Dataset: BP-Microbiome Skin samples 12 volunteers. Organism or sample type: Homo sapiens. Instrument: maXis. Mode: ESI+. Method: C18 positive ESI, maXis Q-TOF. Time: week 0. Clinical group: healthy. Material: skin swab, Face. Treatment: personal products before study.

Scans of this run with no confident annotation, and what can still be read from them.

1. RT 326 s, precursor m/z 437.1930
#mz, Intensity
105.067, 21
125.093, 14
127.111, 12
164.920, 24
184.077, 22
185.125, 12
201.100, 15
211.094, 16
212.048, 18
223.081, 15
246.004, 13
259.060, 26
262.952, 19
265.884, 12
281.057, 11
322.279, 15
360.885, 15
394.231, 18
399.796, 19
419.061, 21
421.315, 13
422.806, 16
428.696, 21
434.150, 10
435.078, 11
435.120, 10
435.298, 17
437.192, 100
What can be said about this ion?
Tentative composition C24H30NaO6+. This ion alone may not settle the call. Some main peaks are unassigned, so the spectrum may be mixed.

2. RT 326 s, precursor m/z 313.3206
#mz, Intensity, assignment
103.085, 16, C4H11N2O+
125.096, 13, C8H13O+
143.072, 9, 
163.034, 14, 
195.963, 11, 
219.208, 12, 
234.896, 11, 
237.177, 5, 
253.139, 9, 
267.153, 11, 
268.264, 90, C17H34NO+
269.266, 7, 
270.275, 13, 
271.983, 15, 
279.134, 6, 
282.041, 7, 
294.170, 9, 
313.321, 100, C19H41N2O+ precursor
What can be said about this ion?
Likely formula C19H40N2O ([M+H]+, ion C19H41N2O+). A better scan would help confirm this. Estimated probability 0.76.

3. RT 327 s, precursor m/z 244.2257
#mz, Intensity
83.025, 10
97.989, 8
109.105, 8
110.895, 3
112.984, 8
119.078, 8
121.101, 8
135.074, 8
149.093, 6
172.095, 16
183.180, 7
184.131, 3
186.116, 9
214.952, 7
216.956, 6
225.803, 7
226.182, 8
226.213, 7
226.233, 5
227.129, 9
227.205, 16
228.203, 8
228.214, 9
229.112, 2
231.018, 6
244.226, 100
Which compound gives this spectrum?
Tentative composition C14H30NO2+. A better scan would help confirm this.

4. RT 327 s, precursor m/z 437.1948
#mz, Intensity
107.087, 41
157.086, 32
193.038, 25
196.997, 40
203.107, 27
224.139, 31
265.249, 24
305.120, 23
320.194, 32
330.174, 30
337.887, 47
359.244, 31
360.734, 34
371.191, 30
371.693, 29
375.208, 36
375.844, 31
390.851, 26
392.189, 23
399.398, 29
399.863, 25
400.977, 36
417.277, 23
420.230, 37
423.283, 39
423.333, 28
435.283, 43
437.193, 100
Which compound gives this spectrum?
Tentative composition C24H30NaO6+. This ion alone may not settle the call. Some main peaks are unassigned, so the spectrum may be mixed.

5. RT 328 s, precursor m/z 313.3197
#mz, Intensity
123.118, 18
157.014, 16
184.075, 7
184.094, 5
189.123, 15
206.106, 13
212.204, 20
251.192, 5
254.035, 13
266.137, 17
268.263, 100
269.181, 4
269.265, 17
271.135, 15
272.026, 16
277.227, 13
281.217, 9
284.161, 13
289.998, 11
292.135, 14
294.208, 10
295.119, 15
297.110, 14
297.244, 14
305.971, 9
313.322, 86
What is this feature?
Tentative composition C19H41N2O+. A better scan would help confirm this.

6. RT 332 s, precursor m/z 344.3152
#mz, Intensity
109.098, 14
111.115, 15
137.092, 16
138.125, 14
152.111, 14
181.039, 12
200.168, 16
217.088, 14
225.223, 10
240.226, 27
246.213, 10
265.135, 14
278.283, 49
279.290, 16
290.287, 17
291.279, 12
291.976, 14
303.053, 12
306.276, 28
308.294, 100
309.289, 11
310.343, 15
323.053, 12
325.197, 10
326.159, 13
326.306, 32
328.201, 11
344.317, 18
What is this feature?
Ion formula C20H42NO3+; adduct and structure open.

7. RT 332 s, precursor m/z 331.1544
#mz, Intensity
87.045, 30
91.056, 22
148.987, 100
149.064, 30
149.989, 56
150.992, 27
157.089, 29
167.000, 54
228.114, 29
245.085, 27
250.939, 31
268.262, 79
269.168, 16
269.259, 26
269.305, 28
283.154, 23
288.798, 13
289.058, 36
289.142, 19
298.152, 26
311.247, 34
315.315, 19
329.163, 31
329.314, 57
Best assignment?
Tentative composition C14H28NaO5S+. This ion alone may not settle the call. Some main peaks are unassigned, so the spectrum may be mixed.

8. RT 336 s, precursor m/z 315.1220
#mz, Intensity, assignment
95.086, 11, C7H11+
97.072, 11, 
105.032, 14, 
113.094, 12, 
137.096, 10, C9H13O+
149.059, 100, C9H9O2+
150.067, 14, 
155.183, 10, 
171.114, 7, 
213.137, 8, 
217.217, 15, 
219.213, 5, 
221.154, 9, 
227.076, 8, 
234.241, 8, 
255.164, 7, 
268.261, 8, 
269.259, 6, 
273.171, 8, 
275.139, 6, 
280.234, 10, 
296.243, 6, 
298.317, 4, 
Best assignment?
[M+H]+ of C18H18O5, probably Diethylene glycol dibenzoate, O=C(OCCOCCOC(=O)c1ccccc1)c1ccccc1. A better scan would help confirm this. Estimated probability 0.87.
Possible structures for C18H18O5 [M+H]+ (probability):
Diethylene glycol dibenzoate, O=C(OCCOCCOC(=O)c1ccccc1)c1ccccc1: 87%
not listed: 13%

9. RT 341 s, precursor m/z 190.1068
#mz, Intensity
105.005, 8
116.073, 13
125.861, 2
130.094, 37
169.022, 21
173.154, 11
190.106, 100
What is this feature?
Tentative composition C8H16NO4+. A better scan would help confirm this.

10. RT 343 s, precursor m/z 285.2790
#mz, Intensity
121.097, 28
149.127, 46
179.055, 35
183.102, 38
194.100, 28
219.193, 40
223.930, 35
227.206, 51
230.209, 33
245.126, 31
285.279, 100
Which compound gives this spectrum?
Tentative composition C18H37O2+. A better scan would help confirm this. Some main peaks are unassigned, so the spectrum may be mixed.

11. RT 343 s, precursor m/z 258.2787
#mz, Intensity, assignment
76.076, 12, C3H10NO+
77.077, 1, 
85.063, 1, 
95.085, 1, C7H11+
113.142, 1, 
133.147, 1, 
137.889, 1, 
139.124, 1, 
160.148, 1, 
163.133, 1, 
163.151, 1, 
171.146, 1, 
180.866, 1, 
183.176, 1, 
198.224, 1, 
198.803, 1, 
207.092, 1, 
207.112, 1, 
221.267, 1, 
226.254, 1, C15H32N+
237.128, 1, 
240.232, 5, 
240.269, 3, C16H34N+
241.222, 1, 
241.273, 1, 
242.271, 1, 
254.974, 1, 
258.279, 100, C16H36NO+ precursor
Which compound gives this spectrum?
Likely formula C16H35NO ([M+H]+, ion C16H36NO+). Estimated probability 0.78.

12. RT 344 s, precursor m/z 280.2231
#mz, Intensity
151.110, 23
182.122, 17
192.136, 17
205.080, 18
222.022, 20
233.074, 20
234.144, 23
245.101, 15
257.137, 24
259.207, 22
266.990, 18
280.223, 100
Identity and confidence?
Tentative composition C15H31NNaO2+. This ion alone may not settle the call.

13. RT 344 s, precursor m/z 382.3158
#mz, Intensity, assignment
89.062, 14, 
117.088, 8, 
130.834, 7, 
133.087, 15, C6H13O3+
138.927, 6, 
154.927, 5, 
177.111, 16, C8H17O4+
213.964, 6, 
215.197, 7, 
216.199, 5, 
221.132, 6, 
225.167, 5, 
239.054, 5, 
239.151, 28, C10H23O6+
240.149, 5, 
244.081, 7, 
258.273, 5, 
259.226, 14, 
294.911, 5, 
309.283, 5, 
341.132, 15, 
341.161, 6, 
359.140, 7, 
365.289, 100, C19H41O6+
365.359, 10, 
366.291, 30, 
380.223, 7, 
382.316, 9, C19H44NO6+ precursor
What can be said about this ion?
Likely formula C19H40O6 ([M+NH4]+, ion C19H44NO6+). Likely class: Organooxygen compounds. A better scan would help confirm this. Estimated probability 0.92.
Possible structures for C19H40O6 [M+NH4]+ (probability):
CC(C)CCCCCCOCCOCCOCCOCCOCCO: 9%
3,6,9,12,15-Pentaoxatetracosan-1-ol, CCCCCCCCCOCCOCCOCCOCCOCCO: 5%
CCC(C)CCCCCOCCOCCOCCOCCOCCO: 5%
not listed: 81%

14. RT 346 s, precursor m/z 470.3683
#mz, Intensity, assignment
89.059, 19, C4H9O2+
117.093, 4, 
127.144, 6, 
131.077, 5, 
133.086, 25, C6H13O3+
177.111, 12, C8H17O4+
215.199, 9, C13H27O2+
259.228, 13, 
265.165, 5, 
327.201, 13, C14H31O8+
453.340, 100, C23H49O8+
454.347, 26, 
470.369, 89, C23H52NO8+ precursor
Annotation?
Tentatively CCCCCCCCCOCCOCCOCCOCCOCCOCCOCCO (C23H48O8, [M+NH4]+). Likely class: Organooxygen compounds. Estimated probability 0.51.
Possible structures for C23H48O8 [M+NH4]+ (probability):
CCCCCCCCCOCCOCCOCCOCCOCCOCCOCCO: 51%
not listed: 49%

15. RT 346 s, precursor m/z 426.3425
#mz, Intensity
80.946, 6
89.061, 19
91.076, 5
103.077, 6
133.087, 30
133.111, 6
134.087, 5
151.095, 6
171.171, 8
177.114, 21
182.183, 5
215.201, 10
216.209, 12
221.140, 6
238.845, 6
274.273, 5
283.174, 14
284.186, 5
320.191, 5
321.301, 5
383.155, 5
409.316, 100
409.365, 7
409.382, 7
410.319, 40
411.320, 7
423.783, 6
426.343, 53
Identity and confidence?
Neutral losses: NH3 to 409.316. Fragments with one fitting formula: 91.076 C4H11O2+, 89.061 C4H9O2+. Often a marker: 89.061 (polyethylene glycol unit); isomers are possible.

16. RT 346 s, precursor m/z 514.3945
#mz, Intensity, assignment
89.062, 6, 
127.147, 12, C9H19+
133.085, 34, C6H13O3+
135.097, 3, 
171.176, 7, 
177.110, 10, 
207.871, 3, 
215.198, 6, 
221.146, 6, 
222.137, 4, 
239.171, 3, 
258.279, 6, C16H36NO+
259.223, 4, 
260.245, 4, 
263.907, 3, 
266.163, 4, 
309.194, 5, 
327.204, 4, C14H31O8+
371.224, 13, C16H35O9+
375.220, 4, 
453.341, 4, C23H49O8+
471.555, 4, 
497.366, 50, C25H53O9+
497.444, 4, 
498.368, 30, 
498.677, 5, 
499.370, 6, 
514.395, 100, C25H56NO9+ precursor
What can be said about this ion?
Tentative composition C25H56NO9+. The call may need more than this one scan. Estimated probability 0.56.

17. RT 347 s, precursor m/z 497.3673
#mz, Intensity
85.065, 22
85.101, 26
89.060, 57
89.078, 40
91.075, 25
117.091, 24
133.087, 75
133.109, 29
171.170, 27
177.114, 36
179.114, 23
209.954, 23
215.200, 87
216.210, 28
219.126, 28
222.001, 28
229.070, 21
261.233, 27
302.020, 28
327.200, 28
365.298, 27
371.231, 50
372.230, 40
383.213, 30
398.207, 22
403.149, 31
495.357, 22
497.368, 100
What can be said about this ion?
Fragments with one fitting formula: 91.075 C4H11O2+, 89.060 C4H9O2+, 85.101 C6H13+. Often a marker: 89.060 (polyethylene glycol unit); isomers are possible.

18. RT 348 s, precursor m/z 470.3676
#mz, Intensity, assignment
89.059, 22, C4H9O2+
133.085, 31, C6H13O3+
161.115, 9, 
173.154, 10, C10H21O2+
177.107, 10, 
178.111, 7, 
189.043, 8, 
199.120, 8, 
215.198, 13, 
222.161, 8, 
239.146, 7, 
259.229, 21, 
283.170, 8, 
283.893, 7, 
302.977, 7, 
309.185, 9, 
327.205, 13, 
383.069, 7, 
408.998, 8, 
453.340, 100, C23H49O8+
453.417, 8, 
454.348, 21, 
454.420, 7, 
455.349, 8, 
458.796, 8, 
463.654, 7, 
468.265, 8, 
470.369, 59, C23H52NO8+ precursor
What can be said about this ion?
Likely formula C23H48O8 ([M+NH4]+, ion C23H52NO8+). Likely class: Organooxygen compounds. A better scan would help confirm this. Estimated probability 0.90.
Possible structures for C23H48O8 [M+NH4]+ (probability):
CCCCCCCCCOCCOCCOCCOCCOCCOCCOCCO: 43%
not listed: 57%

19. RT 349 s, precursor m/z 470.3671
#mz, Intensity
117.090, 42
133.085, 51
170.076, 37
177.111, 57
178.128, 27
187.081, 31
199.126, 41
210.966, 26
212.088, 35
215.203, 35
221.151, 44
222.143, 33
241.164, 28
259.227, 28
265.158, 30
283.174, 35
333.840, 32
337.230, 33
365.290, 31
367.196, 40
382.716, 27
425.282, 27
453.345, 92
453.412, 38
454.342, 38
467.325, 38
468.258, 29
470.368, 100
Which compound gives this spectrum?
Ion formula C23H52NO8+; adduct and structure open. A better scan would help confirm this. Some main peaks are unassigned, so the spectrum may be mixed.
